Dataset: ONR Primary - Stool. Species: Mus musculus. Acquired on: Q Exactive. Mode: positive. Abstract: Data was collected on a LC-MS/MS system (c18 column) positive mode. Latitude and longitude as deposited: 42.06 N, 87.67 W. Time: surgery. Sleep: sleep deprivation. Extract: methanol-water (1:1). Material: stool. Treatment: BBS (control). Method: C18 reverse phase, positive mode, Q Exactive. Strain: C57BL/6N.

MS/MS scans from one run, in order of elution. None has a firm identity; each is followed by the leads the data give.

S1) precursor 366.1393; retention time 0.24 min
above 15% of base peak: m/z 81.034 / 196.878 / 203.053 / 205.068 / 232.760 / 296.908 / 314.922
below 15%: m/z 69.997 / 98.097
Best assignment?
The ion is C14H24NO10+. A better scan would help confirm this.

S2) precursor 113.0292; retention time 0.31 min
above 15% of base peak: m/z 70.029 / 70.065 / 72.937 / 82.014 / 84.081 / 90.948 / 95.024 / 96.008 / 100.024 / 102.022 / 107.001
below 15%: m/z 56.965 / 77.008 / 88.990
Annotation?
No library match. No confident formula. Mass differences fit 2 H2O to 77.008.

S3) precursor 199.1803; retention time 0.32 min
above 15% of base peak: m/z 128.107 [C7H14NO+ (C4H9N lost)] / 156.975 / 189.035 / 199.180 [C11H23N2O+ (precursor)]
below 15%: m/z 70.065 [C4H8N+] / 116.071 / 154.050 / 155.054 / 170.990 / 171.025 / 174.985 / 180.992 / 181.988 / 184.969
Best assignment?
Best ion formula, uncertain: C11H23N2O+.

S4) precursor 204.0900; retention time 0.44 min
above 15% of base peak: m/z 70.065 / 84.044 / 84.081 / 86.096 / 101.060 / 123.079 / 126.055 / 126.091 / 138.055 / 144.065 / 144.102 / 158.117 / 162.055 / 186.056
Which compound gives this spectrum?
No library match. No confident formula. By mass alone: 138.055 C7H8NO2+, 86.096 C5H12N+, 84.081 C5H10N+, 84.044 C4H6NO+, 70.065 C4H8N+.

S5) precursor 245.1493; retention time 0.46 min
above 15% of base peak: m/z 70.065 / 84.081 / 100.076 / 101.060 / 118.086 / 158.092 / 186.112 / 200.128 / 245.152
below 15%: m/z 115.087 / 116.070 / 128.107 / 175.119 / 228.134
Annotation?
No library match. Formula candidates: C11H21N2O4+ 0.38. Mass differences fit CH3NO to 200.128. By mass alone: 128.107 C7H14NO+, 118.086 C5H12NO2+, 116.070 C5H10NO2+, 115.087 C5H11N2O+, 101.060 C5H9O2+, 100.076 C5H10NO+, 84.081 C5H10N+, 70.065 C4H8N+.

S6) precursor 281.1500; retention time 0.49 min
above 15% of base peak: m/z 70.065 [C4H8N+] / 84.081 [C5H10N+] / 101.060 [C5H9O2+] / 120.081 [C8H10N+] / 150.077 / 181.097 [C9H13N2O2+] / 281.149 [C14H21N2O4+ (precursor)]
below 15%: m/z 55.055 [C4H7+] / 128.070 [C6H10NO2+] / 146.060 [C9H8NO+] / 163.086 [C9H11N2O+] / 176.070 [C10H10NO2+] / 192.065 [C10H10NO3+ (C4H11NO lost)] / 235.180
Annotation?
Best ion formula, uncertain: C14H21N2O4+. A better scan would help confirm this.
Chance of each structure: 30% C[N+](C)(C)CC(=O)NC(Cc1ccc(O)cc1)C(=O)O as [M]+ | 8% Val-Tyr, CC(C)C(N)C(=O)NC(Cc1ccc(O)cc1)C(=O)O as [M+H]+ | 62% not listed

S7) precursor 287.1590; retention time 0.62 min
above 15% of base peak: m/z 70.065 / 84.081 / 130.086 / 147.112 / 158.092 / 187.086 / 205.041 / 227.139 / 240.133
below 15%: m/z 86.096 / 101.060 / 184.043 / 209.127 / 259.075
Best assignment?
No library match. No confident formula. Mass differences fit C2H4O2 to 227.139, C8H13NO5 to 84.081. By mass alone: 147.112 C6H15N2O2+, 130.086 C6H12NO2+, 101.060 C5H9O2+, 86.096 C5H12N+, 84.081 C5H10N+, 70.065 C4H8N+.

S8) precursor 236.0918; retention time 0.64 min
above 15% of base peak: m/z 70.065 [C4H8N+] / 84.081 [C5H10N+] / 107.049 [C7H7O+] / 108.044 [C6H6NO+] / 120.081 [C8H10N+] / 146.096 [C10H12N+ (C2H2O4 lost)] / 174.091 [C11H12NO+ (CH2O3 lost)] / 177.102 / 190.086 [C11H12NO2+ (CH2O2 lost)] / 190.123 / 208.097 [C11H14NO3+ (CO lost)] / 217.097 / 218.081 [C12H12NO3+ (H2O lost)] / 236.091 [C12H14NO4+ (precursor)]
What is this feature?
Best ion formula, uncertain: C12H14NO4+.
Chance of each structure for C12H13NO4 [M+H]+: 12% O=C(O)C1C2C=CC3(CN(C4CC4)C(=O)C13)O2 | 88% not listed

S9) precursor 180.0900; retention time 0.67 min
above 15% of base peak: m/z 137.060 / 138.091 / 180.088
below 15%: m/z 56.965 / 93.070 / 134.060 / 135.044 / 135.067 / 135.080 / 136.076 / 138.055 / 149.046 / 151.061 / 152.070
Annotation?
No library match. No confident formula. By mass alone: 138.091 C8H12NO+, 138.055 C7H8NO2+, 136.076 C8H10NO+, 135.080 C9H11O+.

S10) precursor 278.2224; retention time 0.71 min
above 15% of base peak: m/z 72.081 [C4H10N+] / 100.076 [C5H10NO+] / 118.086 / 190.122 [C12H16NO+ (C4H12N2 lost)] / 261.196 [C16H25N2O+ (NH3 lost)] / 278.222 [C16H28N3O+ (precursor)]
below 15%: m/z 70.065 [C4H8N+] / 84.081 / 105.070 [C8H9+] / 119.089 / 133.065 [C9H9O+] / 207.149 [C12H19N2O+ (C4H9N lost)]
What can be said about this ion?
Ion C16H28N3O+, likely [M+H]+ of C16H27N3O; structure open.
Chance of each structure for C16H27N3O [M+H]+: 14% NCCCCNCCCNC(=O)CCc1ccccc1 (in silico) | 5% CCc1ccc(C(=O)NCCCNCCCCN)cc1 (in silico) | 3% NCCCNCCCCNC(=O)CCc1ccccc1 (in silico) | 78% not listed

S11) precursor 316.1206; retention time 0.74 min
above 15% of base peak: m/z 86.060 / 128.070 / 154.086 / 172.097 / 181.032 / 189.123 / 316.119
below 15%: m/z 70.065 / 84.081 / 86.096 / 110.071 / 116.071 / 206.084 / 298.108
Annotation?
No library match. Formula candidates: C14H22NO5S+ 0.55. Top candidate: [M+H]+ of C14H21NO5S. If C14H22NO5S+: peaks explained: 206.084 C8H16NO3S+, 181.032 C9H9O2S+, 172.097 C8H14NO3+, 154.086 C8H12NO2+, 128.070 C6H10NO2+, 116.071 C5H10NO2+, 86.096 C5H12N+, 86.060 C4H8NO+, 84.081 C5H10N+, 70.065 C4H8N+.

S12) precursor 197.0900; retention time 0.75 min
above 15% of base peak: m/z 97.075 [C5H9N2+] / 99.092 [C5H11N2+ (C4H2O3 lost)] / 133.076 [C8H9N2+ (CH2O2 + H2O lost)] / 149.071 [C8H9N2O+ (CH4O2 lost)] / 161.071 [C9H9N2O+ (2 H2O lost)] / 167.081 [C8H11N2O2+ (CH2O lost)] / 179.082 [C9H11N2O2+ (H2O lost)] / 197.091 [C9H13N2O3+ (precursor)]
below 15%: m/z 70.065 [C4H8N+] / 113.964 / 151.086 [C8H11N2O+ (CH2O2 lost)] / 152.070 [C8H10NO2+ (CH3NO lost)] / 174.984 / 179.118
Identity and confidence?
Ion C9H13N2O3+, likely [M+H]+ of C9H12N2O3; structure open.

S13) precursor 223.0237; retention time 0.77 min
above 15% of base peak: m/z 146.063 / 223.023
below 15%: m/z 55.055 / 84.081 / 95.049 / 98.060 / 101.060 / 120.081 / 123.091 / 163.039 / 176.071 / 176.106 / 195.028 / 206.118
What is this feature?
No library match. No confident formula. Mass differences fit CO to 195.028.

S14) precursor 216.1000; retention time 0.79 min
above 15% of base peak: m/z 72.081 / 96.044 [C5H6NO+] / 121.065 [C8H9O+ (C5H5NO lost)] / 142.049 / 170.081 / 198.112
below 15%: m/z 70.065 [C4H8N+] / 84.045 [C4H6NO+] / 84.081 [C5H10N+] / 104.034 / 114.055 [C5H8NO2+] / 130.050 / 142.086 / 216.103 [C13H14NO2+ (precursor)]
Best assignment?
Ion C13H14NO2+, likely [M+H]+ of C13H13NO2; structure open.

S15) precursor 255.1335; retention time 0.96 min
above 15% of base peak: m/z 84.081 [C5H10N+] / 255.135 [C12H19N2O4+ (precursor)]
below 15%: m/z 70.065 [C4H8N+] / 84.959 / 105.070 [C8H9+] / 130.086 [C6H12NO2+] / 134.096 [C9H12N+] / 140.033 [C6H6NO3+] / 156.066 [C7H10NO3+ (C5H9NO lost)] / 209.099 / 219.113 [C12H15N2O2+ (2 H2O lost)] / 232.926 / 236.128 / 237.129
Best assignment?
The ion is C12H19N2O4+. A better scan would help confirm this.

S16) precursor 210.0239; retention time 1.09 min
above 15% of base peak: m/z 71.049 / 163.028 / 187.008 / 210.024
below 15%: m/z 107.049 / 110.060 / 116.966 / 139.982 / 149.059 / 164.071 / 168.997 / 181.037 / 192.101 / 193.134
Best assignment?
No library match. No confident formula.

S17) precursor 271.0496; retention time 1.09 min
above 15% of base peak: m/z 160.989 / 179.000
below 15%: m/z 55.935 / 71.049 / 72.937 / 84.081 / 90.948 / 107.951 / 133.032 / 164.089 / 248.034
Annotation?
Likely iron adduct ion: FeC10H17NO4+.

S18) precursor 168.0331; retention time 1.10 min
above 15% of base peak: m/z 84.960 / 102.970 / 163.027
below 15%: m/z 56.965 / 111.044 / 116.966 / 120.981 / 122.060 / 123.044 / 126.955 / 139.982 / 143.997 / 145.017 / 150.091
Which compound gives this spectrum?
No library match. No confident formula. By mass alone: 122.060 C7H8NO+.

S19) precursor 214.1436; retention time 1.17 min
above 15% of base peak: m/z 84.960 / 100.075 [C5H10NO+] / 140.070 [C7H10NO2+ (C4H10O lost)] / 168.138 [C10H18NO+ (CH2O2 lost)] / 176.938 / 192.061 / 214.144 [C11H20NO3+ (precursor)]
below 15%: m/z 69.070 [C5H9+] / 70.065 [C4H8N+] / 86.097 [C5H12N+] / 141.000 / 158.928 / 169.044 / 196.096
Annotation?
Ion C11H20NO3+, likely [M+H]+ of C11H19NO3; structure open.

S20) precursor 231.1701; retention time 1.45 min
above 15% of base peak: m/z 86.096 [C5H12N+] / 100.075 [C5H10NO+] / 118.086 [C5H12NO2+] / 168.138 [C10H18NO+ (CH5NO2 lost)] / 214.143 [C11H20NO3+ (NH3 lost)] / 231.170 [C11H23N2O3+ (precursor)]
below 15%: m/z 56.050 [C3H6N+] / 107.085 [C8H11+] / 112.075 [C6H10NO+] / 132.102 [C6H14NO2+ (C5H9NO lost)] / 201.200 / 213.159 [C11H21N2O2+ (H2O lost)] / 215.144 / 227.839
Annotation?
[M+H]+ of C11H22N2O3; a weak lead is 2-(5-aminopentanoylamino)-4-methylpentanoic acid, CC(C)CC(NC(=O)CCCCN)C(=O)O or something close to it.
Chance of each structure for C11H22N2O3 [M+H]+: 62% 2-(5-aminopentanoylamino)-4-methylpentanoic acid, CC(C)CC(NC(=O)CCCCN)C(=O)O | 38% not listed

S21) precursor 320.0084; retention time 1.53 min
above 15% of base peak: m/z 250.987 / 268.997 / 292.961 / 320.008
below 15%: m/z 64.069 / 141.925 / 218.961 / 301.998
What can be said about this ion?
Reads as inorganic or metal-containing ion.

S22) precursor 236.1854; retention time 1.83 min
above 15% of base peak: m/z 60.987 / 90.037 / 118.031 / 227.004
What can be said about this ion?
Best ion formula, uncertain: C11H26NO4+.

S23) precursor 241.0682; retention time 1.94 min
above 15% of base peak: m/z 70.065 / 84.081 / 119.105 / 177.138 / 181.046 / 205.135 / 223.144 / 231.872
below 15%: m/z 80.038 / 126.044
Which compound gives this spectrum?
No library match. No confident formula. Mass differences fit C2H4O2 to 181.046. By mass alone: 70.065 C4H8N+.

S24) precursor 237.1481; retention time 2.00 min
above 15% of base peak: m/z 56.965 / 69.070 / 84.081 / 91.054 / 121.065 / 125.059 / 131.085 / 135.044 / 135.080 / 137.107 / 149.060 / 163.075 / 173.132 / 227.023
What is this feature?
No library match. No confident formula. Mass differences fit CH2O2 + H2O to 173.132. By mass alone: 173.132 C13H17+, 135.080 C9H11O+, 131.085 C10H11+, 125.059 C7H9O2+, 121.065 C8H9O+, 91.054 C7H7+, 84.081 C5H10N+, 69.070 C5H9+.

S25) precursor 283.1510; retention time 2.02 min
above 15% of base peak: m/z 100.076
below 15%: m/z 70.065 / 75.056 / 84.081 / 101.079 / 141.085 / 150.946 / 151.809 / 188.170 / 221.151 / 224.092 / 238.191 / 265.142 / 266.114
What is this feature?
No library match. No confident formula. By mass alone: 100.076 C5H10NO+.

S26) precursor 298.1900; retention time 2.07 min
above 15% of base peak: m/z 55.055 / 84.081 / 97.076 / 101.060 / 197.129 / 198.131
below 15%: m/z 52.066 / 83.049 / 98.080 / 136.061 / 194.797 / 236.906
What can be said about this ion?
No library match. No confident formula. By mass alone: 97.076 C5H9N2+, 84.081 C5H10N+, 83.049 C5H7O+, 55.055 C4H7+.

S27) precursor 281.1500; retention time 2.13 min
above 15% of base peak: m/z 69.070 [C5H9+] / 96.044 [C5H6NO+] / 281.149 [C14H21N2O4+ (precursor)]
below 15%: m/z 70.065 [C4H8N+] / 84.081 [C5H10N+] / 107.085 [C8H11+] / 130.085 [C6H12NO2+] / 144.102 [C7H14NO2+] / 147.092 [C9H11N2+] / 158.117 [C8H16NO2+] / 195.113 [C10H15N2O2+ (C4H6O2 lost)] / 221.128 [C12H17N2O2+ (C2H4O2 lost)] / 235.144 [C13H19N2O2+ (CH2O2 lost)] / 263.165
Annotation?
Best ion formula, uncertain: C14H21N2O4+. A better scan would help confirm this.

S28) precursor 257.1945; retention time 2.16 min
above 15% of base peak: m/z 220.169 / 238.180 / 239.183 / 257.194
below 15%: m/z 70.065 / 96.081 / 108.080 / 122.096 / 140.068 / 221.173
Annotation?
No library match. No confident formula.

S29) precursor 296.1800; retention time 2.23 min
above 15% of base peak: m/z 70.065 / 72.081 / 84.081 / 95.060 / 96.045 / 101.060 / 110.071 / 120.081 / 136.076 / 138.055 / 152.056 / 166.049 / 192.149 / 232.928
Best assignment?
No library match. No confident formula. By mass alone: 136.076 C8H10NO+, 120.081 C8H10N+, 110.071 C5H8N3+, 101.060 C5H9O2+, 96.045 C5H6NO+, 95.060 C5H7N2+, 84.081 C5H10N+, 72.081 C4H10N+, 70.065 C4H8N+.
